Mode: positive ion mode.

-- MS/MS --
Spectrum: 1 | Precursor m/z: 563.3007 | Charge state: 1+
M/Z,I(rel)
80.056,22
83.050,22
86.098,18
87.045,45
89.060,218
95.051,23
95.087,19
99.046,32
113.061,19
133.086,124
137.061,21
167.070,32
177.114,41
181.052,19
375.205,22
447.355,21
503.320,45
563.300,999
Fragments with one fitting formula: 89.060 C4H9O2+, 87.045 C4H7O2+. Possible markers: 89.060 (polyethylene glycol unit). Retention time: 3.5 min.

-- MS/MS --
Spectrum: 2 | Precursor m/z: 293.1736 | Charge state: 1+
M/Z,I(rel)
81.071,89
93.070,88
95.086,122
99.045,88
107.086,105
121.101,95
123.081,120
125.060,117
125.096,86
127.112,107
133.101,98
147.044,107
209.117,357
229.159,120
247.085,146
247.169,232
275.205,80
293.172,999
Precursor loses CH2O2 to 247.169, CH2O2 + H2O to 229.159. Fragments with one fitting formula: 121.101 C9H13+, 107.086 C8H11+, 99.045 C5H7O2+, 95.086 C7H11+, 93.070 C7H9+. Retention time: 3.5 min.

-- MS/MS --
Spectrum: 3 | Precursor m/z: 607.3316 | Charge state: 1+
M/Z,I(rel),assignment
79.056,15,
81.035,13,
83.050,20,C5H7O+
86.098,12,
87.045,32,C4H7O2+
89.060,139,C4H9O2+
93.071,14,
95.050,17,
99.044,19,C5H7O2+
102.069,14,
107.087,14,
125.098,14,
133.086,79,
137.061,14,
177.114,18,
184.076,16,
419.226,20,
607.329,999,C27H52NaO13+ precursor
Likely formula C27H52O13 ([M+Na]+, ion C27H52NaO13+). Another ion of the same compound would help confirm this. Estimated probability 0.89. Retention time: 3.5 min.

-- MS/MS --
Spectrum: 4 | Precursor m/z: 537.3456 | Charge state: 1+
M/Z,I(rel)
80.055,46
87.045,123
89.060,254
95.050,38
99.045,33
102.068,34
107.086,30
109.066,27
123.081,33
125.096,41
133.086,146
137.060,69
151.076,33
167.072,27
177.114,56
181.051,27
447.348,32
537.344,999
Fragments with one fitting formula: 109.066 C7H9O+, 107.086 C8H11+, 99.045 C5H7O2+, 95.050 C6H7O+, 89.060 C4H9O2+, 87.045 C4H7O2+. Possible markers: 89.060 (polyethylene glycol unit). Retention time: 3.5 min.

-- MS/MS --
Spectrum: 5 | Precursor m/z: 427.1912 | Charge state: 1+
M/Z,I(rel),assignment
89.060,109,C4H9O2+
93.070,60,C7H9+
99.044,84,C5H7O2+
99.081,60,C6H11O+
107.086,59,C8H11+
109.065,55,C7H9O+
123.044,70,C7H7O2+
123.081,62,C8H11O+
125.096,88,C8H13O+
133.086,53,
139.075,97,C8H11O2+
167.071,65,C9H11O3+
177.055,111,C10H9O3+
183.063,54,C7H12NaO4+
197.078,60,C8H14NaO4+
253.104,59,C11H18NaO5+
267.121,66,C12H20NaO5+
427.193,999,C19H32NaO9+ precursor
Ion formula probably C19H32NaO9+. Another ion of the same compound would help confirm this. Estimated probability 0.52. Retention time: 3.5 min.

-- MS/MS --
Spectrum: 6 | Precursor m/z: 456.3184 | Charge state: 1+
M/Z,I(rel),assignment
89.060,454,C4H9O2+
95.086,160,C7H11+
99.044,272,C5H7O2+
109.065,182,C7H9O+
113.060,999,C6H9O2+
117.091,591,C6H13O2+
125.096,181,C8H13O+
131.070,800,C6H11O3+
133.086,356,
175.133,168,C9H19O3+
183.137,184,C11H19O2+
189.112,379,C9H17O4+
199.133,252,C11H19O3+
215.127,419,
247.153,186,
283.115,170,
341.157,269,
383.168,224,
Likely formula C21H42O9 ([M+NH4]+, ion C21H46NO9+). This scan alone may not settle the call. Estimated probability 0.89. Retention time: 3.5 min.

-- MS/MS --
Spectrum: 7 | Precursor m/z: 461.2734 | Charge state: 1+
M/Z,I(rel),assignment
81.070,20,C6H9+
83.050,22,C5H7O+
85.065,23,C5H9O+
89.060,50,C4H9O2+
95.050,22,C6H7O+
95.086,19,C7H11+
99.045,33,C5H7O2+
107.086,28,C8H11+
109.065,20,C7H9O+
123.081,22,C8H11O+
125.096,40,C8H13O+
133.086,26,
135.081,21,C9H11O+
153.091,20,C9H13O2+
154.123,19,
287.146,429,C12H24NaO6+
288.150,67,
461.272,999,C21H42NaO9+ precursor
Likely formula C21H42O9 ([M+Na]+, ion C21H42NaO9+). Another ion of the same compound would help confirm this. Estimated probability 0.72. Retention time: 3.5 min.

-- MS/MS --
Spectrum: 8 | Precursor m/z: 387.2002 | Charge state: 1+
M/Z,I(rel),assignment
83.086,671,C6H11+
97.065,153,C6H9O+
97.102,314,C7H13+
107.086,157,C8H11+
111.081,392,C7H11O+
125.096,459,C8H13O+
137.060,284,C8H9O2+
143.070,588,C7H11O3+
157.086,170,C8H13O3+
167.070,362,C9H11O3+
175.096,505,C8H15O4+
189.112,327,C9H17O4+
191.070,170,C11H11O3+
213.112,313,C11H17O4+
227.127,229,C12H19O4+
287.146,181,
337.107,252,
387.199,999,C19H31O8+ precursor
Ion formula probably C19H31O8+. This scan alone may not settle the call. Estimated probability 0.87. Retention time: 3.5 min.

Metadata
Source given for the study: environmental samples
Instrument: Q Exactive
Preparation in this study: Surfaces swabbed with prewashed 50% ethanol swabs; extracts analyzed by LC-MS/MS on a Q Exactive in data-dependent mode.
Material: surface swab
Setting: roommates apartment
Extract: 50% ethanol swab
Data set: MS Human Habitat Group 4
